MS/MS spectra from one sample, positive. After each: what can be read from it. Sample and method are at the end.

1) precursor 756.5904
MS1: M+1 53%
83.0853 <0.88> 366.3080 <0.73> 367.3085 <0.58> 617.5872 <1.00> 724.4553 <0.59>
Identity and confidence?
Likely the lipid PE 38:1 (C43H84NO8P, [M+H-H2O]+). RT 16.8 min. Collision energy 30.
Peak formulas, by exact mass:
- 83.0853 C6H11+
- 617.5872 C41H77O3+

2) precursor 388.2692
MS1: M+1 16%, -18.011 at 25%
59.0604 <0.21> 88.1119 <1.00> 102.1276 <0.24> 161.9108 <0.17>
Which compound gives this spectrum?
Best ion formula, uncertain: C20H38NO6+. Another ion of the same compound would help confirm this. RT 16.8 min. Collision energy 30.
Peak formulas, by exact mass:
- 88.1119 C5H14N+
- 102.1276 C6H16N+

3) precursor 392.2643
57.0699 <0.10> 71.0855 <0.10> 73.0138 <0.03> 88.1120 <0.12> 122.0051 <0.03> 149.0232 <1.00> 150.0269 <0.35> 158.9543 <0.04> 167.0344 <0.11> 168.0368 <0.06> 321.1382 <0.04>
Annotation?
Best ion formula, uncertain: C19H38NO7+. Another ion of the same compound would help confirm this. The spectrum may be mixed. RT 16.8 min. Collision energy 30.
Peak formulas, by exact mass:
- 57.0699 C4H9+
- 71.0855 C5H11+
- 88.1120 C5H14N+
- 149.0232 C8H5O3+
- 167.0344 C8H7O4+

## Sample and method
Sample origin: Caenorhabditis elegans
MS platform: Thermo Orbitrap ID-X Tribrid
This injection: genotype: osm-8(dr170) mutant; method: positive mode lipidomics, C18; material: whole worms (day 1 adults); time: day 1 adult; medium: NGM plates with OP50, 51 mM NaCl; chromatography: Reversed phase; Thermo Accucore Vanquish C18+ UHPLC (100 x 2.1mm, 1.5um)
Project: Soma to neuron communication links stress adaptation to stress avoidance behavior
